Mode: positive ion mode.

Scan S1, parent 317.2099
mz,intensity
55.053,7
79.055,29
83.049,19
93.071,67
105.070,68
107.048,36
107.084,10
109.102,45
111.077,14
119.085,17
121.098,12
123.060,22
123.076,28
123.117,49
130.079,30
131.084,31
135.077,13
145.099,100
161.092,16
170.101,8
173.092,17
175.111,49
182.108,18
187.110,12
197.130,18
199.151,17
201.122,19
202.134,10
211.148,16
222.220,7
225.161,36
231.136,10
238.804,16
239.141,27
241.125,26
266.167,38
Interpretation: Ion C20H29O3+, likely [M+H]+ of C20H28O3; structure open. Observed at 12.8 min.

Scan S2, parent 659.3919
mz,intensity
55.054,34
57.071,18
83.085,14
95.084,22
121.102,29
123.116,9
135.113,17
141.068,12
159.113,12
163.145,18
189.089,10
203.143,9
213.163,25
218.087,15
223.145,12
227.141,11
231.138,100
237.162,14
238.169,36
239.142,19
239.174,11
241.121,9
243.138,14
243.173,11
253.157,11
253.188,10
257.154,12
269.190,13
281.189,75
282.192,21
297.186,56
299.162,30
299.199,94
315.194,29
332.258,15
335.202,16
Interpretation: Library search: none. Formula: undetermined. Low-mass fragments fit 163.145 C7H19N2O2+, 135.113 C5H15N2O2+, 55.054 C4H7+. Observed at 12.8 min.

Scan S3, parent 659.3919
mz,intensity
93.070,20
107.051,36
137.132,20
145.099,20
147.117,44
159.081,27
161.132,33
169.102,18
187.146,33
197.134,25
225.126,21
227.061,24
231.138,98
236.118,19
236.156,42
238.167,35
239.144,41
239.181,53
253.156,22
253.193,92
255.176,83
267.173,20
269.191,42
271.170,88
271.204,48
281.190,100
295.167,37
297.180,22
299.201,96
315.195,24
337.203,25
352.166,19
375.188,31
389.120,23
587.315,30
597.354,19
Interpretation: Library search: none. Formula: undetermined. Low-mass fragments fit 169.102 C13H13+, 147.117 C11H15+, 93.070 C7H9+. Observed at 12.8 min.

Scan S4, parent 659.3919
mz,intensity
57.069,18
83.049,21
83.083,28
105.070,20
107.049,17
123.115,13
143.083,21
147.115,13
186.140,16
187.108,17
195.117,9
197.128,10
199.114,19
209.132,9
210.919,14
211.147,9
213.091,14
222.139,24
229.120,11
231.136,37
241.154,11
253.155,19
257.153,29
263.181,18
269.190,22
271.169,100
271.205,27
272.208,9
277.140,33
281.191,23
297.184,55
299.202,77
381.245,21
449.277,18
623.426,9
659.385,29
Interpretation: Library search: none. Formula: undetermined. Low-mass fragments fit 107.049 C7H7O+, 105.070 C8H9+. Observed at 12.7 min.

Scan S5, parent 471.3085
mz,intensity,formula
57.070,63,C4H9+
69.070,39,C5H9+
71.085,30,C5H11+
81.069,57,
83.048,44,C5H7O+
83.085,29,C6H11+
109.103,88,
114.064,22,
133.102,36,C10H13+
135.118,41,C10H15+
137.130,26,
142.078,30,C11H10+•
175.073,37,
177.091,100,C11H13O2+
187.112,35,C13H15O+
193.101,27,C15H13+
201.162,49,
203.107,56,C13H15O2+
227.105,25,
227.142,28,
231.103,47,C14H15O3+
240.115,28,C16H16O2+•
241.160,25,
243.100,25,
263.176,27,
267.139,53,C18H19O2+
267.169,28,
269.156,37,
295.171,40,C20H23O2+
313.141,43,
327.194,24,C21H27O3+
351.269,24,C25H35O+
381.307,28,
391.266,23,
391.298,33,C28H39O+
407.295,24,C28H39O2+
Interpretation: Ion formula probably C29H43O5+. Observed at 12.8 min.

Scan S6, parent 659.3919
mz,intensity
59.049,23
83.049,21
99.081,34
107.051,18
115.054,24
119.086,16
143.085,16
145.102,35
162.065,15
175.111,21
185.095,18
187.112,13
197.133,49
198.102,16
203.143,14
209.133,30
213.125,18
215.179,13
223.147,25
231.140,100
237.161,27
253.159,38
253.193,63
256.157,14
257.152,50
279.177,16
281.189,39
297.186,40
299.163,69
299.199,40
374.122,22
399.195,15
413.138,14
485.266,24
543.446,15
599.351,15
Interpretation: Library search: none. Formula: undetermined. Low-mass fragments fit 143.085 C11H11+, 119.086 C9H11+, 115.054 C9H7+, 99.081 C6H11O+, 59.049 C3H7O+. Observed at 12.8 min.

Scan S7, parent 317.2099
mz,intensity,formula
55.017,47,
57.069,38,C4H9+
67.054,18,C5H7+
69.034,51,C4H5O+
69.070,73,C5H9+
79.054,87,C6H7+
81.071,38,C6H9+
83.048,57,
91.055,24,C7H7+
93.069,58,C7H9+
95.048,47,C6H7O+
95.085,25,C7H11+
97.066,29,C6H9O+
99.045,63,C5H7O2+
105.070,36,C8H9+
107.048,14,
107.084,44,
119.086,53,C9H11+
121.065,31,C8H9O+
121.101,64,C9H13+
123.079,15,
133.098,28,
135.117,69,C10H15+
155.085,54,C12H11+
159.116,36,C12H15+
163.075,41,C10H11O2+
163.147,38,
169.097,17,
175.113,100,C12H15O+
179.107,43,C11H15O2+
197.131,21,
210.103,19,
225.165,27,C17H21+
227.177,12,
237.123,15,
241.159,12,C17H21O+
Interpretation: Ion C20H29O3+, likely [M+H]+ of C20H28O3; structure open. Observed at 12.8 min.

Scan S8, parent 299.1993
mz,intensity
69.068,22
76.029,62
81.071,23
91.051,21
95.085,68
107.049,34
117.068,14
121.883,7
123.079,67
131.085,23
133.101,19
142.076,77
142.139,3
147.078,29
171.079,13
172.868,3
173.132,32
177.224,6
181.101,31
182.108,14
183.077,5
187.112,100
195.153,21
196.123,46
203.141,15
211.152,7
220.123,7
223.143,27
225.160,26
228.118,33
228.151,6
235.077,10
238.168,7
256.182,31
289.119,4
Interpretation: Composition C20H27O2+; not identified further. Observed at 12.8 min.

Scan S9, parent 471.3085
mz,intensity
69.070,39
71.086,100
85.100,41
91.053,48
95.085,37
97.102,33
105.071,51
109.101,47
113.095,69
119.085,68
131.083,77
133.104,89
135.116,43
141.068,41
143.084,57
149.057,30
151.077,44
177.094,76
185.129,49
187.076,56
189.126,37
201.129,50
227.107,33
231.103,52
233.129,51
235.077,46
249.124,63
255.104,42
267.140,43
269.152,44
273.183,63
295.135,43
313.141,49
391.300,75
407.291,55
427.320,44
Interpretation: Composition C29H43O5+; not identified further. This scan alone may not settle the call. Observed at 12.8 min.

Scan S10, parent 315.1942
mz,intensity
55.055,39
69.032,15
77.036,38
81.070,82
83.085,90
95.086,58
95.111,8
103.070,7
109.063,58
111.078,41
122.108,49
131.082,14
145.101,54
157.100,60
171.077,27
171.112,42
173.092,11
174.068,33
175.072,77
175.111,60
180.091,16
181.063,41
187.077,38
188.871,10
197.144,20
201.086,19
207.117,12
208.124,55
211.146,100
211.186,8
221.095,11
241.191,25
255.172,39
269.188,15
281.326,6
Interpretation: Composition C20H27O3+; not identified further. Observed at 12.8 min.

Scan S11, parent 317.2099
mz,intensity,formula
55.053,52,C4H7+
57.070,23,C4H9+
67.054,18,C5H7+
69.034,16,C4H5O+
69.069,20,C5H9+
71.049,22,C4H7O+
79.054,55,C6H7+
81.070,37,C6H9+
91.053,31,C7H7+
93.069,22,C7H9+
95.085,16,C7H11+
103.053,24,C8H7+
104.064,21,
105.070,17,C8H9+
107.085,57,C8H11+
109.101,22,C8H13+
119.082,24,
123.082,100,
123.114,16,
133.103,26,
135.118,28,
137.094,26,
145.100,39,C11H13+
147.115,28,
149.132,21,C11H17+
159.116,19,
169.101,20,C13H13+
179.108,33,C11H15O2+
189.164,44,C14H21+
195.117,26,
213.161,28,
215.144,20,C15H19O+
223.150,28,
243.134,30,
256.184,26,
271.166,24,
Interpretation: Ion C20H29O3+, likely [M+H]+ of C20H28O3; structure open. Observed at 12.8 min.

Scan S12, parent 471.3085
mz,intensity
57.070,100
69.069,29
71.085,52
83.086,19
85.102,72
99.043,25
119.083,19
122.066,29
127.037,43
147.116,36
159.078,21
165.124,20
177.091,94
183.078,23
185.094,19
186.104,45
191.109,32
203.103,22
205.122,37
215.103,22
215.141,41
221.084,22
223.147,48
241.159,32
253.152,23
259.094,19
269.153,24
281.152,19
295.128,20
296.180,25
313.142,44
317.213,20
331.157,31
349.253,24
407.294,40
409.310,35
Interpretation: Composition C29H43O5+; not identified further. Observed at 12.8 min.

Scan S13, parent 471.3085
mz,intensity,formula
55.019,15,C3H3O+
57.071,24,
69.070,46,C5H9+
71.086,44,C5H11+
81.070,46,C6H9+
85.101,55,C6H13+
93.070,16,C7H9+
109.065,15,C7H9O+
125.059,20,
127.038,17,
128.077,25,
133.101,22,C10H13+
141.089,13,
147.118,25,
149.132,23,C11H17+
159.079,22,
177.090,42,C11H13O2+
181.103,25,
187.110,22,
199.111,13,C14H15O+
201.090,20,
209.095,22,
223.146,16,
227.180,14,C17H23+
231.136,14,
239.142,23,
241.158,42,C17H21O+
253.120,14,
255.139,16,C17H19O2+
267.139,24,C18H19O2+
269.154,100,C18H21O2+
285.144,15,
287.162,14,
313.145,28,C19H21O4+
407.294,24,C28H39O2+
427.319,15,C28H43O3+
Interpretation: Ion formula probably C29H43O5+. Observed at 12.8 min.

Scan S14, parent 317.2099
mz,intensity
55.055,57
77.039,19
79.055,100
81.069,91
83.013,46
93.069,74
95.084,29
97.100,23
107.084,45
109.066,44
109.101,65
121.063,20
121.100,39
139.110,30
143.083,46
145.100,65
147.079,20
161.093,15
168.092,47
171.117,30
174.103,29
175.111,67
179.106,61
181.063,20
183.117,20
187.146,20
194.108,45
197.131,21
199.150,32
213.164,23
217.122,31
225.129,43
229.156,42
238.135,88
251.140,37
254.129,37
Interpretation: Ion C20H29O3+, likely [M+H]+ of C20H28O3; structure open. Observed at 12.8 min.

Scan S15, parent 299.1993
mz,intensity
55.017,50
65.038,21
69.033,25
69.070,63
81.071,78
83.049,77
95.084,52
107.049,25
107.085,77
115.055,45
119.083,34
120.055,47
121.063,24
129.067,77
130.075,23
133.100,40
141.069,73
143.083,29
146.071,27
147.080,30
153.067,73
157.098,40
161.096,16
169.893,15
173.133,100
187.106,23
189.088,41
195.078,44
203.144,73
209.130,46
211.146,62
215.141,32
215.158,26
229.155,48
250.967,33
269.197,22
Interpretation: Composition C20H27O2+; not identified further. Observed at 12.7 min.

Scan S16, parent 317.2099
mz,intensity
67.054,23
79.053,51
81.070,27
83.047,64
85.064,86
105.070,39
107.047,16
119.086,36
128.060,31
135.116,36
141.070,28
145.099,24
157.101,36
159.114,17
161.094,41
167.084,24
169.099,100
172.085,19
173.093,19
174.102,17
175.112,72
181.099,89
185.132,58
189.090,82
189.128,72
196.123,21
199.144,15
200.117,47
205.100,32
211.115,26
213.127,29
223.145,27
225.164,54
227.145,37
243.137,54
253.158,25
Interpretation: Composition C20H29O3+; not identified further. Observed at 12.8 min.

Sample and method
Species: Sandwithia guyanensis
Instrument: 6520 Quadrupole Time-of-Flight LC/MS
Preparation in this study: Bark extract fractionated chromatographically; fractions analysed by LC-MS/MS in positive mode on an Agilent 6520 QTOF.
Material: bark
Fraction: F14
Project: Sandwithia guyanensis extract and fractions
Keywords: Sandwithia, Euphorbiaceae
